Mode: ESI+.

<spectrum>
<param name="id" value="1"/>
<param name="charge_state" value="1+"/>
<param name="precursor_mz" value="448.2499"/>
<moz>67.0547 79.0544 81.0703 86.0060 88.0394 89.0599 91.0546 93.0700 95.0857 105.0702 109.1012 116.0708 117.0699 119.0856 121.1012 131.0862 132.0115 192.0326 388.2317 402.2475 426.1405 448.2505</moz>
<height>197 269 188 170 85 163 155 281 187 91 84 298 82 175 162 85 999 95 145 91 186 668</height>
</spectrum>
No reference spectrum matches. Ranked ion formulas (unconfirmed): C25H38NO4S+, score 0.38. Small ions: 131.0862 C10H11+, 121.1012 C9H13+, 119.0856 C9H11+, 117.0699 C9H9+, 116.0708 C5H10NO2+, 109.1012 C8H13+, 105.0702 C8H9+, 95.0857 C7H11+, 93.0700 C7H9+, 91.0546 C7H7+, 89.0599 C4H9O2+, 88.0394 C3H6NO2+, 81.0703 C6H9+, 79.0544 C6H7+, 67.0547 C5H7+. RT = 348 s

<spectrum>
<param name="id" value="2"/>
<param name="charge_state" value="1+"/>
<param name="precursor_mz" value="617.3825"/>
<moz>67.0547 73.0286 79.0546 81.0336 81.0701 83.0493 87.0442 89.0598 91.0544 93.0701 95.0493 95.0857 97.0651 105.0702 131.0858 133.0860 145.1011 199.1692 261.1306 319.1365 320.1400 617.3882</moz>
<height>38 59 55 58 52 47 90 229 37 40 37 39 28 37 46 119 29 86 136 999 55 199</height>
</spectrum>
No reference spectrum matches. No confident formula. Small ions: 89.0598 C4H9O2+, 87.0442 C4H7O2+, 81.0701 C6H9+, 81.0336 C5H5O+, 79.0546 C6H7+, 73.0286 C3H5O2+. RT = 353 s

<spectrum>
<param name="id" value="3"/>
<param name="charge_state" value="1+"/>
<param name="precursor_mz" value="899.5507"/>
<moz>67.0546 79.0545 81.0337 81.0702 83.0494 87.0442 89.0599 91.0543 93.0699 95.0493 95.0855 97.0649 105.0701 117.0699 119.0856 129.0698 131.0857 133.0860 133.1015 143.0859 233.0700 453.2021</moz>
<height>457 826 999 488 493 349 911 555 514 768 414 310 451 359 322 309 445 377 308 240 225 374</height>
<ann>"C5H7+" "C6H7+" "C5H5O+" "C6H9+" "C5H7O+" "C4H7O2+" "C4H9O2+" "C7H7+" "C7H9+" "C6H7O+" "C7H11+" "C6H9O+" "C8H9+" "C9H9+" "C9H11+" "C10H9+" "C10H11+" "" "" "C11H11+" "" ""</ann>
</spectrum>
C42H84NaO18+; most likely C42H84O18 as [M+Na]+. No structure assigned. This ion alone may not settle the call. RT = 358 s

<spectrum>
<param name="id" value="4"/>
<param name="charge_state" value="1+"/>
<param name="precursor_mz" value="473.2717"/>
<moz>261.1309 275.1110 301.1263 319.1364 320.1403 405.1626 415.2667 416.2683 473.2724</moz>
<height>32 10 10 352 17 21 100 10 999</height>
<ann>"C10H22NaO6+" "" "" "C12H24NaO8+" "" "" "C20H40NaO7+ (loss of C2H2O2)" "" "precursor"</ann>
</spectrum>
[M+Na]+ of C22H42O9; best candidate, uncertain: CCCCCCCCCC(=O)OCCOCCOCCOCCOCCOCC(=O)O. RT = 363 s.
Chance of each structure for C22H42O9 [M+Na]+: 57% CCCCCCCCCC(=O)OCCOCCOCCOCCOCCOCC(=O)O; 43% not listed

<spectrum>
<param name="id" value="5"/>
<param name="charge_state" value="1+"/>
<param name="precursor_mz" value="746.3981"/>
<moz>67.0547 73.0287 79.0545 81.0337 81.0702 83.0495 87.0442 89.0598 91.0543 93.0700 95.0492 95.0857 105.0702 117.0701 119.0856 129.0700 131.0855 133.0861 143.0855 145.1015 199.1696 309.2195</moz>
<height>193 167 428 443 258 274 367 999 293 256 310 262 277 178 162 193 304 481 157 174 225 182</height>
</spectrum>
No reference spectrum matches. Ranked ion formulas (unconfirmed): C36H60NO15+, score 0.11. Small ions: 145.1015 C11H13+, 143.0855 C11H11+, 131.0855 C10H11+, 129.0700 C10H9+, 119.0856 C9H11+, 117.0701 C9H9+, 105.0702 C8H9+, 95.0857 C7H11+, 95.0492 C6H7O+, 93.0700 C7H9+, 91.0543 C7H7+, 89.0598 C4H9O2+, 87.0442 C4H7O2+, 83.0495 C5H7O+, 81.0702 C6H9+, 81.0337 C5H5O+, 79.0545 C6H7+, 73.0287 C3H5O2+, 67.0547 C5H7+. RT = 368 s

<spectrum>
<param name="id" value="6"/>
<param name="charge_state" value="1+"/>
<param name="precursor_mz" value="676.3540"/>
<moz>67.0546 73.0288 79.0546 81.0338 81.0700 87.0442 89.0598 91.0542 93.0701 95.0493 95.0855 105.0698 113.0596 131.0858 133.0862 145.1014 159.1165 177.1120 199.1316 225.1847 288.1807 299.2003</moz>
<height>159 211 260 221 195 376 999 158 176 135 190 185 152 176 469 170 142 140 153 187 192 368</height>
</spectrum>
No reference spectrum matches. Ranked ion formulas (unconfirmed): C32H54NO14+, score 0.76. The first would be C32H50O14 as [M+NH4]+. If C32H54NO14+: main product ions: 299.2003 C20H27O2+, 288.1807 C14H26NO5+, 225.1847 C14H25O2+, 159.1165 C12H15+, 145.1014 C11H13+, 131.0858 C10H11+, 113.0596 C6H9O2+, 105.0698 C8H9+, 95.0855 C7H11+, 95.0493 C6H7O+, 93.0701 C7H9+, 91.0542 C7H7+, 89.0598 C4H9O2+, 87.0442 C4H7O2+, 81.0700 C6H9+, 81.0338 C5H5O+, 79.0546 C6H7+, 73.0288 C3H5O2+, 67.0546 C5H7+. RT = 369 s

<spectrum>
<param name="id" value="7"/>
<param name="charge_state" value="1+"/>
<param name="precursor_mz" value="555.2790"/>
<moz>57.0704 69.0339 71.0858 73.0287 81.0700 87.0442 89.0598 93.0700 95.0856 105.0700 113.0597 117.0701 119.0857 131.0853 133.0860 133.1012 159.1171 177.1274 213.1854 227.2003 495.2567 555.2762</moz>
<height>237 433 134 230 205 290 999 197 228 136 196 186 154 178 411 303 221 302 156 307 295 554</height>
<ann>"C4H9+" "C4H5O+" "C5H11+" "C3H5O2+" "C6H9+" "C4H7O2+" "C4H9O2+" "C7H9+" "C7H11+" "C8H9+" "C6H9O2+" "C9H9+" "C9H11+" "C10H11+" "" "" "C12H15+" "C12H17O+" "C13H25O2+" "C14H27O2+" "C24H40NaO9+ (loss of C2H4O2)" "precursor"</ann>
</spectrum>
Ion formula probably C26H44NaO11+. This ion alone may not settle the call. RT = 372 s

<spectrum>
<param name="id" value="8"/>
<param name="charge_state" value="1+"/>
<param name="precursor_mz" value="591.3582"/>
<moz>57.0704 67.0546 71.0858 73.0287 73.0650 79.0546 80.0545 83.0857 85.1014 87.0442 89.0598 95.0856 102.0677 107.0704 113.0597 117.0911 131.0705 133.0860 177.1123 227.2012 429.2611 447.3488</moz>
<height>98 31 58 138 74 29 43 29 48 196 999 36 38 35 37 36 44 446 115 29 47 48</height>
<ann>"C4H9+" "" "C5H11+" "C3H5O2+" "C4H9O+" "" "" "" "C6H13+" "C4H7O2+" "C4H9O2+" "" "" "" "" "" "C6H11O3+" "" "" "" "" ""</ann>
</spectrum>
Likely HO-PEG13-OH, OCCOCCOCCOCCOCCOCCOCCOCCOCCOCCOCCOCCOCCO or a close isomer (C26H54O14, [M+H]+). RT = 373 s.
Chance of each structure for C26H54O14 [M+H]+: 46% HO-PEG13-OH, OCCOCCOCCOCCOCCOCCOCCOCCOCCOCCOCCOCCOCCO; 54% not listed

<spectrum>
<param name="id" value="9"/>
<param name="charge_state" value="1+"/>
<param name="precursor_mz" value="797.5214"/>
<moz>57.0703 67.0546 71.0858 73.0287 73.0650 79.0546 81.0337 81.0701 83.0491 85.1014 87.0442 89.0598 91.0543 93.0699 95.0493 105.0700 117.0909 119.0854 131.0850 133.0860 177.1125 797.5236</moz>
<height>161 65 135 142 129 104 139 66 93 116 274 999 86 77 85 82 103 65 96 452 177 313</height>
<ann>"C4H9+" "C5H7+" "C5H11+" "C3H5O2+" "C4H9O+" "C6H7+" "C5H5O+" "C6H9+" "C5H7O+" "C6H13+" "C4H7O2+" "C4H9O2+" "C7H7+" "C7H9+" "C6H7O+" "C8H9+" "C6H13O2+" "C9H11+" "C10H11+" "" "" "precursor"</ann>
</spectrum>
Tentatively CCCCCCCCCCOCCOCCOCCOCCOCCOCCOCCOCCOCCOCCOCCOCCOCCOCCO or a related isomer (C38H78O15, [M+Na]+). This ion alone may not settle the call. RT = 376 s

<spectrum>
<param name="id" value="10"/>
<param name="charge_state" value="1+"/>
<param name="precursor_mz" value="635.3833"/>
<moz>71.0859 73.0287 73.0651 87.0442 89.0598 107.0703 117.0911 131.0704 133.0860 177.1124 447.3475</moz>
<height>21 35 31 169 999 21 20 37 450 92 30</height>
<ann>"" "" "" "C4H7O2+" "C4H9O2+" "" "" "" "" "" ""</ann>
</spectrum>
Likely HO-PEG14-OH, OCCOCCOCCOCCOCCOCCOCCOCCOCCOCCOCCOCCOCCOCCO or a close isomer (C28H58O15, [M+H]+). RT = 396 s.
Chance of each structure for C28H58O15 [M+H]+: 42% HO-PEG14-OH, OCCOCCOCCOCCOCCOCCOCCOCCOCCOCCOCCOCCOCCOCCO; 58% not listed

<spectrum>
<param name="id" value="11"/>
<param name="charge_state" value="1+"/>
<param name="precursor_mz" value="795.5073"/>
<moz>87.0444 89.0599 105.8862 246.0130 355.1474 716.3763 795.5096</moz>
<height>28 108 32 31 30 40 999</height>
<ann>"C4H7O2+" "C4H9O2+" "" "" "" "" "precursor"</ann>
</spectrum>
Tentatively CCCCCCCCCCCC(=O)OCCOCCOCCOCCOCCOCCOCCOCCOCCOCCOCCOCCOCCO or a related isomer (C38H76O15, [M+Na]+). This ion alone may not settle the call. RT = 400 s

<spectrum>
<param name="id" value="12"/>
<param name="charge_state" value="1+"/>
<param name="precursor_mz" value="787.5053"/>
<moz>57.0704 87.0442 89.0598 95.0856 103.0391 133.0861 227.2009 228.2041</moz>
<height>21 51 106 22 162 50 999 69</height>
<ann>"" "C4H7O2+" "C4H9O2+" "" "C4H7O3+" "" "C14H27O2+" ""</ann>
</spectrum>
Tentatively CCCCCCCCCCCC(=O)OCCOCCOCCOCCOCCOCCOCCOCCOCCOCCOCCOCCOCC(=O)O or a related isomer (C38H74O16, [M+H]+). RT = 402 s.
Chance of each structure for C38H74O16 [M+H]+: 56% CCCCCCCCCCCC(=O)OCCOCCOCCOCCOCCOCCOCCOCCOCCOCCOCCOCCOCC(=O)O; 44% not listed

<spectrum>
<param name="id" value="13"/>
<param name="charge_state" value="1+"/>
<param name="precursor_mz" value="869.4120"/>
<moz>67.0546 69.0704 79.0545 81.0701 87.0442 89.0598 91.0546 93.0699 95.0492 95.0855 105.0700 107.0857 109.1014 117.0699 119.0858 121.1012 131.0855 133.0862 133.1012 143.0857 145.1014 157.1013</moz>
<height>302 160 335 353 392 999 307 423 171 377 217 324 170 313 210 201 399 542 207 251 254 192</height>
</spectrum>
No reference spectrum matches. No confident formula. Small ions: 157.1013 C12H13+, 145.1014 C11H13+, 143.0857 C11H11+, 131.0855 C10H11+, 121.1012 C9H13+, 119.0858 C9H11+, 117.0699 C9H9+, 109.1014 C8H13+, 107.0857 C8H11+, 105.0700 C8H9+, 95.0855 C7H11+, 95.0492 C6H7O+, 93.0699 C7H9+, 91.0546 C7H7+, 89.0598 C4H9O2+, 87.0442 C4H7O2+, 81.0701 C6H9+, 79.0545 C6H7+, 69.0704 C5H9+, 67.0546 C5H7+. RT = 412 s

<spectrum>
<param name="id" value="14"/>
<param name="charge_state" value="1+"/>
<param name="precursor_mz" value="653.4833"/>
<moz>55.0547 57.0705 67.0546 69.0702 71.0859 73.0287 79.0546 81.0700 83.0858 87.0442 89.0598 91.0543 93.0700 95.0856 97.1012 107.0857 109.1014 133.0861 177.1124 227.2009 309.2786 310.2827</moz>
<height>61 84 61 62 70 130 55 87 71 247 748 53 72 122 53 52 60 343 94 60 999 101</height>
<ann>"C4H7+" "C4H9+" "C5H7+" "C5H9+" "C5H11+" "C3H5O2+" "C6H7+" "C6H9+" "C6H11+" "C4H7O2+" "C4H9O2+" "C7H7+" "C7H9+" "C7H11+" "C7H13+" "C8H11+" "C8H13+" "" "" "C14H27O2+" "C20H37O2+" ""</ann>
</spectrum>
Ion formula probably C34H69O11+. This ion alone may not settle the call. RT = 418 s

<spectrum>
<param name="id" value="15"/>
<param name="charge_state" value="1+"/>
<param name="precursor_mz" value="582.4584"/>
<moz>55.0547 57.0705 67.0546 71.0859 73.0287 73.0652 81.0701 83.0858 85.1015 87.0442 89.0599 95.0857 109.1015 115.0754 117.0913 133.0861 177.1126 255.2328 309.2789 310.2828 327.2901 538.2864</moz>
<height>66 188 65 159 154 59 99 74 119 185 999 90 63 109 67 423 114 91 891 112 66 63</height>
<ann>"C4H7+" "C4H9+" "C5H7+" "C5H11+" "C3H5O2+" "C4H9O+" "C6H9+" "C6H11+" "C6H13+" "C4H7O2+" "C4H9O2+" "C7H11+" "C8H13+" "C6H11O2+" "C6H13O2+" "" "" "C16H31O2+" "C20H37O2+" "" "" ""</ann>
</spectrum>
Ion formula probably C30H64NO9+. This ion alone may not settle the call. RT = 420 s

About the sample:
Source: Homo sapiens
MS platform: Q Exactive
Study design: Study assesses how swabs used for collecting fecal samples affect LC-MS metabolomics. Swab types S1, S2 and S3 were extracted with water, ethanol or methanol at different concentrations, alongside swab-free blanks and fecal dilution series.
Sample metadata: material: feces; method: C18 RP-UHPLC Q Exactive positive; swab type: S1; extract: 50% methanol
Study: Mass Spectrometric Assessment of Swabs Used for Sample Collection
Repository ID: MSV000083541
